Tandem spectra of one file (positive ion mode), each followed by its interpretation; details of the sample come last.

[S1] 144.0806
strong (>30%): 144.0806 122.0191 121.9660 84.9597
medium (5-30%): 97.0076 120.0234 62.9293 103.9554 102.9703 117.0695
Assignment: Likely inorganic or metal-containing ion. This scan alone may not settle the call. (p = 0.78). RT = 4.2 min

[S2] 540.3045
strong (>30%): 104.1068 [C5H14NO+]
medium (5-30%): 481.2323 [C23H39NaO7P+ (C3H9N lost)] 86.0965 [C5H12N+] 146.9817 [C2H5NaO4P+]
Assignment: C26H48NNaO7P+; most likely C26H48NO7P as [M+Na]+. No structure assigned. (p = 0.99). RT = 5.7 min

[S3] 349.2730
strong (>30%): 349.2721 [precursor] 179.1428 [C12H19O+]
medium (5-30%): 233.8971 247.2033 156.9623 340.6937 118.9150 93.0689 [C7H9+] 53.0221
Assignment: Tentative composition C22H37O3+. (p = 0.72). RT = 7.0 min.
Chance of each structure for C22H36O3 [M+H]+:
- 12,15-Epoxy-13,14-dimethyleicosa-10,12,14-trienoic acid, CCCCCc1oc(C=CCCCCCCCCC(=O)O)c(C)c1C, p=9%
- C=CC(=O)CCC1(C)C(C)CCC(C)(C)C1(C)CCOC(=O)C(=C)C, p=4%
- CCC1C2CC(C(=O)OC(C)(CC)C3CCC(=O)CC3)C(C2)C1CC, p=4%
- not listed, p=83%

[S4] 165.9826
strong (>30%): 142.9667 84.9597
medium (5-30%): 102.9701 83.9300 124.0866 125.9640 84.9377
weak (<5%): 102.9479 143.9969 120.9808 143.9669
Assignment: Likely inorganic or metal-containing ion. (p = 0.80). RT = 4.9 min

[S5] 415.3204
strong (>30%): 415.3198 [precursor] 109.1010 [C8H13+]
medium (5-30%): 397.3096 [C27H41O2+ (H2O lost)] 375.2468 374.2371 373.2330 379.3004 [C27H39O+ (2 H2O lost)] 81.0700 [C6H9+] 159.1170 [C12H15+] 145.1014 [C11H13+] 95.0856 [C7H11+] 197.1305 398.3117 263.7747 253.1948 [C19H25+] 93.0697 [C7H9+] 120.1114
weak (<5%): 173.0109 58.0348
Assignment: The ion is C27H43O3+. (p = 0.96). RT = 4.5 min.
Chance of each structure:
- Calcitetrol, C=C1C(=CC=C2CCCC3(C)C2CCC3C(C)CCC(O)C(C)(C)O)CC(O)CC1O as [M+H-H2O]+, p=30%
- C=C1C(=CC=C2CCCC3(C)C2CCC3C(C)CCC(O)C2CC2)CC(O)CC1O as [M+H]+, p=8%
- C=C1C(=CC=C2CCCC3(C)C2CCC3C(C)(O)CC(O)CC(C)C)CC(O)CC1O as [M+H-H2O]+, p=4%
- C=C1C(=CC=C2CCCC3(C)C2CCC3C(C)CCCC(C)(C)O)CC(O)C2OC12 as [M+H]+, p=3%
- not listed, p=55%

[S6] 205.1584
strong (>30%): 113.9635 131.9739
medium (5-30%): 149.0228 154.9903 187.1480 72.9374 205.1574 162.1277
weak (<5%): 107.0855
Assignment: The ion is C14H21O+. Some main peaks are unassigned, so the spectrum may be mixed. RT = 6.8 min

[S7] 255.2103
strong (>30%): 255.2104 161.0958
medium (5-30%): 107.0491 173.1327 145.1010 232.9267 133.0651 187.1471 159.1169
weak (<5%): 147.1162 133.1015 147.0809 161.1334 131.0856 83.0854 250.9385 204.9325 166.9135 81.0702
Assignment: The ion is C19H27+. This scan alone may not settle the call. RT = 4.2 min

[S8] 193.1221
strong (>30%): 119.0855 [C9H11+ (C3H6O2 lost)] 147.1167 [C11H15+ (CH2O2 lost)] 135.0439 [C8H7O2+ (C4H10 lost)] 111.9683
medium (5-30%): 105.0697 [C8H9+ (C4H8O2 lost)] 193.1216 [precursor] 58.0656 129.9787 133.1009 [C10H13+ (C2H4O2 lost)] 70.9419 120.0887 175.1116 [C12H15O+ (H2O lost)]
weak (<5%): 91.0540 [C7H7+]
Assignment: C12H17O2+; most likely C12H16O2 as [M+H]+. No structure assigned. (p = 0.88). RT = 4.6 min

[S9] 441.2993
strong (>30%): 177.0547 [C10H9O3+]
medium (5-30%): 265.1542 145.0287 [C9H5O2+] 178.0589
weak (<5%): 248.1269
Assignment: The ion is C28H41O4+. This scan alone may not settle the call. (p = 0.95). RT = 3.9 min

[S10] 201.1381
strong (>30%): 201.1380 [precursor]
medium (5-30%): 131.0860 [C10H11+ (piece *C1CCCc2ccccc21)] 159.1162 [C12H15+ (CH2N2 lost)]
weak (<5%): 62.8879
Assignment: [M+H]+ of C13H16N2, probably tetrahydrozoline, c1ccc2c(c1)CCCC2C1=NCCN1. (p = 0.86). RT = 6.3 min.
Chance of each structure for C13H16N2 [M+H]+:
- tetrahydrozoline, c1ccc2c(c1)CCCC2C1=NCCN1, p=86%
- not listed, p=14%

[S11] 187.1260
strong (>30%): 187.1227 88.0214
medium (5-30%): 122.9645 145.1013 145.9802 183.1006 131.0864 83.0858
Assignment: Fragments with one fitting formula: 83.0858 C6H11+. Formula candidates: C9H19N2S+ (40% of fragment height). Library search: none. RT = 6.6 min

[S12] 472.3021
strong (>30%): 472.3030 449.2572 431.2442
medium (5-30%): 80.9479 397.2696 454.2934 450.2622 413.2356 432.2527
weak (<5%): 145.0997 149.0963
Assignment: Tentative composition C26H43NNaO5+. Another ion of the same compound would help confirm this. RT = 5.1 min

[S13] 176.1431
strong (>30%): 176.1431 [precursor]
medium (5-30%): 134.0963 [C9H12N+ (C3H6 lost)] 135.0436
weak (<5%): 161.1197 [C11H15N+•] 89.9099 79.9010 88.0310 [C7H4+•] 72.0720 60.9469
Assignment: The ion is C12H18N+. This scan alone may not settle the call. (p = 0.97). RT = 6.6 min

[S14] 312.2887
strong (>30%): 312.2888 [precursor] 60.0447 [C2H6NO+]
medium (5-30%): 252.2686 [C17H34N+ (C2H4O2 lost)] 81.0699 [C6H9+] 95.0853 [C7H11+] 270.2787 [C17H36NO+ (C2H2O lost)] 294.2782 [C19H36NO+ (H2O lost)] 67.0544 [C5H7+] 248.8999 109.1012 [C8H13+] 83.0854 [C6H11+] 69.0700 [C5H9+] 57.0703 [C4H9+]
weak (<5%): 97.1012 [C7H13+] 123.1165 [C9H15+] 55.0547 [C4H7+] 102.0548 [C4H8NO2+] 192.9102 271.7868 84.9598 56.0500 [C3H6N+] 70.0654 [C4H8N+]
Assignment: A weak lead: Cer 19:0;O2, C19H39NO3, [M+H-H2O]+. (p = 0.52). RT = 6.6 min

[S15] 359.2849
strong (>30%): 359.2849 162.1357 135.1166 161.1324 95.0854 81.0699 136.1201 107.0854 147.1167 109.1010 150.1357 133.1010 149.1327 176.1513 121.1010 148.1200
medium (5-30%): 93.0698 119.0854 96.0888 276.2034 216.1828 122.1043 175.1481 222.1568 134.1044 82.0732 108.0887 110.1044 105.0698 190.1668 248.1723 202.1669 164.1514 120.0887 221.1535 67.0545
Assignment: Fragments with one fitting formula: 149.1327 C11H17+, 147.1167 C11H15+, 135.1166 C10H15+, 133.1010 C10H13+, 121.1010 C9H13+, 119.0854 C9H11+, 109.1010 C8H13+, 107.0854 C8H11+, 105.0698 C8H9+, 95.0854 C7H11+, 93.0698 C7H9+, 81.0699 C6H9+, 67.0545 C5H7+. No confident formula. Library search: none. RT = 5.1 min

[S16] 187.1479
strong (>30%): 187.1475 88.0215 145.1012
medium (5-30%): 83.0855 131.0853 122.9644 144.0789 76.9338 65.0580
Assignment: The ion is C14H19+. This scan alone may not settle the call. RT = 6.8 min

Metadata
Organism: Rattus
MS platform: Q Exactive
Preparation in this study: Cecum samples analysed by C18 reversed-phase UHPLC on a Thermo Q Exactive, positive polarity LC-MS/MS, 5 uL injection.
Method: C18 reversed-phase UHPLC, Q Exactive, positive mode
Material: cecum
Project: SEED - Rat Cecum
Repository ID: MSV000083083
